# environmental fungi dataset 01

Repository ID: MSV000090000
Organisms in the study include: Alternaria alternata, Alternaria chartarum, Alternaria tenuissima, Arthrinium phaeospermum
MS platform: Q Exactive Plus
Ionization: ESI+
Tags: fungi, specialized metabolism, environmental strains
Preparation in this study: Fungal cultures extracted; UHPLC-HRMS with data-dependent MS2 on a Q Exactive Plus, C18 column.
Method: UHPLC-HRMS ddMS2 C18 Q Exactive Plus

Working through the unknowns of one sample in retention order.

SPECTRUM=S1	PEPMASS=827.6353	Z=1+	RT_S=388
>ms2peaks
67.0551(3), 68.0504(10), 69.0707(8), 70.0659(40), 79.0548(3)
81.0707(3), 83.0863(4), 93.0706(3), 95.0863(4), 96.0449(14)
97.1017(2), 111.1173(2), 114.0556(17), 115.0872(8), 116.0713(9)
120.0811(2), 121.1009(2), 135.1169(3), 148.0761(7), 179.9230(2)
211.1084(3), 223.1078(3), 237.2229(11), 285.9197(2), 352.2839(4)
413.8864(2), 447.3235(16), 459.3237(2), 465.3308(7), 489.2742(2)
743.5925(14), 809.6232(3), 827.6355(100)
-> Not annotated.

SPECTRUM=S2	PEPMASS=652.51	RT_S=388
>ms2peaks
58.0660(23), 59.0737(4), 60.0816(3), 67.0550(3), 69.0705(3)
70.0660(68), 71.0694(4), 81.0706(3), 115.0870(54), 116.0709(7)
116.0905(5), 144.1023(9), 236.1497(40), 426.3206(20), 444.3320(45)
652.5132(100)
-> No annotation.

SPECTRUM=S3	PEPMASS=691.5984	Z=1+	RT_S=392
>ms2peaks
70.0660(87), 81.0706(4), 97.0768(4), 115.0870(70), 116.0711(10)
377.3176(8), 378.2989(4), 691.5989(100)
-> Not annotated.

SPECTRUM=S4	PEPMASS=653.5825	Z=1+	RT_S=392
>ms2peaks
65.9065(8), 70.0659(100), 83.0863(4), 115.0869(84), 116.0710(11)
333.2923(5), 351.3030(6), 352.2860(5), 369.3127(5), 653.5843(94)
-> Unassigned.

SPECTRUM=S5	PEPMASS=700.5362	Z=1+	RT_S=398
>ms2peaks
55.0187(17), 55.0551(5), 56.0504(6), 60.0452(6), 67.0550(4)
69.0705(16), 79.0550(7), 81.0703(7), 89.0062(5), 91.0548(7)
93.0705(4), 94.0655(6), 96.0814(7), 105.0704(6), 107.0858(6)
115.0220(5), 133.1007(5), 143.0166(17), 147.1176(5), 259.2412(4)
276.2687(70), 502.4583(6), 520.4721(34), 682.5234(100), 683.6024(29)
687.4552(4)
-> No confident match or formula.

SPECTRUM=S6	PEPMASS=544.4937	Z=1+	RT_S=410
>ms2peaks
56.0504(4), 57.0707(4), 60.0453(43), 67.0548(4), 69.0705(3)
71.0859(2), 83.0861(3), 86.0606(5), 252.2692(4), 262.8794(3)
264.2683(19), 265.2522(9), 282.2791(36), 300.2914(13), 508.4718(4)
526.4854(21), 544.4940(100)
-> No confident match or formula.

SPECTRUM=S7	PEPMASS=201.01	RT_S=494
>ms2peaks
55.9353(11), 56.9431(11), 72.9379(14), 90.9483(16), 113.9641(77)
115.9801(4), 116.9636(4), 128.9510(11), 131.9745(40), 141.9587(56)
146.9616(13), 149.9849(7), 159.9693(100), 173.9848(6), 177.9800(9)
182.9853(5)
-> Likely inorganic or metal-containing ion.
